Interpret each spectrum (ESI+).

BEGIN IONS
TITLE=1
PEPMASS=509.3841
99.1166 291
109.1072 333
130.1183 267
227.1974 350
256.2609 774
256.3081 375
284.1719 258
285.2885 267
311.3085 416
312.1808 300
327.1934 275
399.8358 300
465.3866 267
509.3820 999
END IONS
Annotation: Best ion formula, uncertain: C30H53O6+. A better scan would help confirm this. Observed at 8.9 min.

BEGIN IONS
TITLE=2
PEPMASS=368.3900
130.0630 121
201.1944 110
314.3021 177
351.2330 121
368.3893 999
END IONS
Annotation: Best ion formula, uncertain: C24H50NO+. A better scan would help confirm this. Observed at 8.9 min.

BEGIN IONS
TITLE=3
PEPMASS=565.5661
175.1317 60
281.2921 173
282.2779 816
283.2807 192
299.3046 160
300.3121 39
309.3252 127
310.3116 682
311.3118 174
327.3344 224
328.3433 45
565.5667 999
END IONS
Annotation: [M+H]+ of C36H72N2O2; probably N-[2-(hexadecanoylamino)ethyl]octadecanamide, CCCCCCCCCCCCCCCCCC(=O)NCCNC(=O)CCCCCCCCCCCCCCC or a near isomer. Observed at 9.0 min.
Ranked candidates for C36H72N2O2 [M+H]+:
  72% N-[2-(hexadecanoylamino)ethyl]octadecanamide, CCCCCCCCCCCCCCCCCC(=O)NCCNC(=O)CCCCCCCCCCCCCCC
  28% none of these
Fragment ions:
  565.5667 = C36H73N2O2+ (precursor)
  327.3344 = C20H43N2O+
  310.3116 = C20H40NO+
  309.3252 = C20H41N2+
  299.3046 = C18H39N2O+
  282.2779 = C18H36NO+

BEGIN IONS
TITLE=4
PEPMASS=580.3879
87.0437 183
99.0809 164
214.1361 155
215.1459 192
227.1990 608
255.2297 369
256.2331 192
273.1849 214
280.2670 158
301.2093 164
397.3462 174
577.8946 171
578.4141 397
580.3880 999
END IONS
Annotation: Fragments with one fitting formula: 99.0809 C6H11O+, 87.0437 C4H7O2+. No formula scored well. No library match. Observed at 9.1 min.

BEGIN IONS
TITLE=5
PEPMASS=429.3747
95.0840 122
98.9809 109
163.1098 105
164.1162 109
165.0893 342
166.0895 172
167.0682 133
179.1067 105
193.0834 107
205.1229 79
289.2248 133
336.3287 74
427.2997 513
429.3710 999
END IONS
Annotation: The ion is C29H49O2+. A better scan would help confirm this. Some main peaks are unassigned, so the spectrum may be mixed. Observed at 9.1 min.

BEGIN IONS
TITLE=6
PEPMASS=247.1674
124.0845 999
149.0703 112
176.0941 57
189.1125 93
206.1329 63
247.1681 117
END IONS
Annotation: Best ion formula, uncertain: C16H23O2+. A better scan would help confirm this. Some main peaks are unassigned, so the spectrum may be mixed. Observed at 9.1 min.

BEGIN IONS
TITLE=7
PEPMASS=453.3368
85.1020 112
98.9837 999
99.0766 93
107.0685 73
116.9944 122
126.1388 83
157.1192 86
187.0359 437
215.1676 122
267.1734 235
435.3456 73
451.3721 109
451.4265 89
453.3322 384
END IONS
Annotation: Best ion formula, uncertain: C30H45O3+. A better scan would help confirm this. Some main peaks are unassigned, so the spectrum may be mixed. Observed at 9.2 min.

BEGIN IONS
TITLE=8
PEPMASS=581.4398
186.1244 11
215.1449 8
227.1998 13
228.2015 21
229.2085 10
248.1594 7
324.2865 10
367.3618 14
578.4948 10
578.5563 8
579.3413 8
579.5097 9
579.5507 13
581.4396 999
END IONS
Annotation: Best ion formula, uncertain: C32H62NaO7+. A better scan would help confirm this. Observed at 9.2 min.

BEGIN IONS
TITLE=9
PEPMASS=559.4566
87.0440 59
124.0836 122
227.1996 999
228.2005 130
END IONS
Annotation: Ion C32H63O7+, likely [M+H]+ of C32H62O7; structure open. A better scan would help confirm this. Observed at 9.3 min.
Ranked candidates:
  45% CCCCCCCCCCCC(=O)OCCOCCOCCOCCOC(=O)CCCCCCCCCCC as [M+H]+
  7% CCCCCCCCCCCC(=O)OCCOCCOCCOCCOCCOCCOCCCCCCCC as [M+H-H2O]+
  48% none of these
Fragment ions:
  227.1996 = C14H27O2+
  87.0440 = C4H7O2+

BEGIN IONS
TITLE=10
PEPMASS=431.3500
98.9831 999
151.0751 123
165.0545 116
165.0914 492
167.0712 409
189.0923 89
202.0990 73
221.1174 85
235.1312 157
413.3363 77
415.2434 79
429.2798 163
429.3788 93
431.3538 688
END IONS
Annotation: Best ion formula, uncertain: C28H47O3+. A better scan would help confirm this. Observed at 9.3 min.

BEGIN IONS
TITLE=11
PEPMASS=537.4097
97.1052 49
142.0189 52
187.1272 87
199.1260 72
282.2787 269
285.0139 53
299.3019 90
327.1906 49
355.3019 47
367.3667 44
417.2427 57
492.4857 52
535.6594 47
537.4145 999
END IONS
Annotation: Best ion formula, uncertain: C30H58NaO6+. This ion alone may not settle the call. Observed at 9.3 min.

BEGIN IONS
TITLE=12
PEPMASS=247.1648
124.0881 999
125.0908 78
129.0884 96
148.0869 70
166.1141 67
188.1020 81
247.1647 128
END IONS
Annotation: Best ion formula, uncertain: C12H19N6+. A better scan would help confirm this. Observed at 9.4 min.

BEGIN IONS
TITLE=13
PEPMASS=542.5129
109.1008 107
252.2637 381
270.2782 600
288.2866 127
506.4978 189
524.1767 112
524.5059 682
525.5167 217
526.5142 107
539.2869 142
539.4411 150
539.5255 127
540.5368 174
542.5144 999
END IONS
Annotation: Ion C33H68NO4+, likely [M+H]+ of C33H67NO4; structure open. Observed at 9.4 min.

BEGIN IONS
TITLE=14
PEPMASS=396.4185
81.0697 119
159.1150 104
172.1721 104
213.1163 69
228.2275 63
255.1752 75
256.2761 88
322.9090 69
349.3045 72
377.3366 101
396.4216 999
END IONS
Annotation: Best ion formula, uncertain: C26H54NO+. A better scan would help confirm this. Observed at 9.4 min.

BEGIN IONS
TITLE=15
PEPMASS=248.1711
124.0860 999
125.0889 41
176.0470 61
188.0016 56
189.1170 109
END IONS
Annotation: Ion C12H19N6+, likely [M+H]+ of C12H18N6; structure open. The selected precursor is its M+1 isotope peak. Observed at 9.5 min.

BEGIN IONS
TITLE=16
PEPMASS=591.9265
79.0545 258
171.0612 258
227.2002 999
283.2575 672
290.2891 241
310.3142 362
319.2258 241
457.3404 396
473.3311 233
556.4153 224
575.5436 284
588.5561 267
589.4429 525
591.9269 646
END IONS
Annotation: Fragments with one fitting formula: 79.0545 C6H7+. No formula scored well. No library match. Observed at 9.6 min.

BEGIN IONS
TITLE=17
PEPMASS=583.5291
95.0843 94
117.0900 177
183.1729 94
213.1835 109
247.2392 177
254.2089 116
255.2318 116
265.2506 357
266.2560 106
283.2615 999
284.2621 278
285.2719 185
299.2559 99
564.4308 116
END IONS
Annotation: Best ion formula, uncertain: C36H71O5+. Observed at 9.6 min.
Ranked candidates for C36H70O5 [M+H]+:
  13% 2-(2-hexadecanoyloxyethoxy)ethyl hexadecanoate, CCCCCCCCCCCCCCCC(=O)OCCOCCOC(=O)CCCCCCCCCCCCCCC
  6% 12-(12-hydroxyoctadecanoyloxy)octadecanoic acid, CCCCCCC(O)CCCCCCCCCCC(=O)OC(CCCCCC)CCCCCCCCCCC(=O)O
  3% 12-(7-hydroxyoctadecanoyloxy)octadecanoic acid, CCCCCCCCCCCC(O)CCCCCC(=O)OC(CCCCCC)CCCCCCCCCCC(=O)O
  78% none of these
Fragment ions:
  299.2559 = C18H35O3+
  283.2615 = C18H35O2+
  265.2506 = C18H33O+
  255.2318 = C16H31O2+
  213.1835 = C13H25O2+
  183.1729 = C12H23O+
  117.0900 = C6H13O2+
  95.0843 = C7H11+

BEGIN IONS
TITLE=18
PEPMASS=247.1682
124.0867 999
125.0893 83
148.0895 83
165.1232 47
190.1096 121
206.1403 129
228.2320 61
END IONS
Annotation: Best ion formula, uncertain: C12H19N6+. A better scan would help confirm this. Observed at 9.6 min.
Fragment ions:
  206.1403 = C10H16N5+ (C2H3N lost)
  124.0867 = C6H10N3+

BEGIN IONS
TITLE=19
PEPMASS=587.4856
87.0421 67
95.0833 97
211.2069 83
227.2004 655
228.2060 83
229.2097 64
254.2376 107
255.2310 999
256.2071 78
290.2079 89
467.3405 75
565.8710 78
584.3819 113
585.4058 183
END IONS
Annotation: Best ion formula, uncertain: C34H67O7+. A better scan would help confirm this. Observed at 9.7 min.
Fragment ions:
  255.2310 = C16H31O2+
  227.2004 = C14H27O2+

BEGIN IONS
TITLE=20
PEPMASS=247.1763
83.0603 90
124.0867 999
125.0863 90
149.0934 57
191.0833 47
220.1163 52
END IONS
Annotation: Fragments with one fitting formula: 83.0603 C4H7N2+. Ranked ion formulas (unconfirmed): C10H23N4O3+ (score 0.16, explains 67%). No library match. Observed at 9.7 min.

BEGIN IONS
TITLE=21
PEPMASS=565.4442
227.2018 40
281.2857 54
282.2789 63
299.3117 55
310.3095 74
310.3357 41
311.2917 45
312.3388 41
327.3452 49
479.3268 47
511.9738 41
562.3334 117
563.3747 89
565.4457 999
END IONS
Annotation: Best ion formula, uncertain: C32H62NaO6+. This ion alone may not settle the call. Observed at 9.8 min.

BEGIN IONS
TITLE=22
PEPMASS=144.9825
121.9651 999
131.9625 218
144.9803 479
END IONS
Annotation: Best ion formula, uncertain: C2H7ClO3P+. A better scan would help confirm this. Some main peaks are unassigned, so the spectrum may be mixed. Observed at 9.8 min.

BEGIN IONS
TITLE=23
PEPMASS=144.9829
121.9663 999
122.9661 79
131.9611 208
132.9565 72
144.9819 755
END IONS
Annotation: Likely inorganic or metal-containing ion. Observed at 10.0 min.

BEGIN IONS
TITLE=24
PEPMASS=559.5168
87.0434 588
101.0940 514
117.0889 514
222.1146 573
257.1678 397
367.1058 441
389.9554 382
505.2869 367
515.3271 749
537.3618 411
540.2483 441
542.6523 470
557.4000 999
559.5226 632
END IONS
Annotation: Fragments with one fitting formula: 87.0434 C4H7O2+. No formula scored well. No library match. Observed at 10.0 min.

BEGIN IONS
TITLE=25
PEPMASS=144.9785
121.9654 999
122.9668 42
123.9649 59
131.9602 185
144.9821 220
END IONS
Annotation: Likely inorganic or metal-containing ion. Observed at 10.1 min.

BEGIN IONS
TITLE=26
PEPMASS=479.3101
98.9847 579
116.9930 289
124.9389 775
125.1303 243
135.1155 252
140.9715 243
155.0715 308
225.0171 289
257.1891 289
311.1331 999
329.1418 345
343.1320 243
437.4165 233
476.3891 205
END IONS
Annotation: Best ion formula, uncertain: C24H48O7P+. A better scan would help confirm this. Observed at 10.1 min.

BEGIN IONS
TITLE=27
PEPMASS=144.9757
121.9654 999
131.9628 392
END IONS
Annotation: Likely inorganic or metal-containing ion. Observed at 10.2 min.

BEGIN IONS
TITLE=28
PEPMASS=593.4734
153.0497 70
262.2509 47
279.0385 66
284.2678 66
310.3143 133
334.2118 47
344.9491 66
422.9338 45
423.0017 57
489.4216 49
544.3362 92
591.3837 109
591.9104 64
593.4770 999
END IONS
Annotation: Best ion formula, uncertain: C36H65O6+. A better scan would help confirm this. Observed at 10.3 min.

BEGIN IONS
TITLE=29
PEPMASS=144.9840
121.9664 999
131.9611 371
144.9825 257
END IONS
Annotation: Best ion formula, uncertain: C5H2N2NaS+. A better scan would help confirm this. Some main peaks are unassigned, so the spectrum may be mixed. Observed at 10.4 min.

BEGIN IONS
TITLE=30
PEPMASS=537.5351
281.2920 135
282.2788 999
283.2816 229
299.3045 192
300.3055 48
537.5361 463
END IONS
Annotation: Ion C34H69N2O2+, likely [M+H]+ of C34H68N2O2; structure open. A better scan would help confirm this. Observed at 10.5 min.
Ranked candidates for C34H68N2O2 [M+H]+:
  45% N-[2-(hexadecanoylamino)ethyl]hexadecanamide, CCCCCCCCCCCCCCCC(=O)NCCNC(=O)CCCCCCCCCCCCCCC
  55% none of these
Fragment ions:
  537.5361 = C34H69N2O2+ (precursor)
  299.3045 = C18H39N2O+
  282.2788 = C18H36NO+

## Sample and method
Source: Homo sapiens
Mass spectrometer: maXis
Study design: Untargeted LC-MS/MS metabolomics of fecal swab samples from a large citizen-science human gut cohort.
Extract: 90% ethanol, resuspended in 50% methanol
Material: feces
Clinical group: healthy
Title: AmericanGut3K dataset
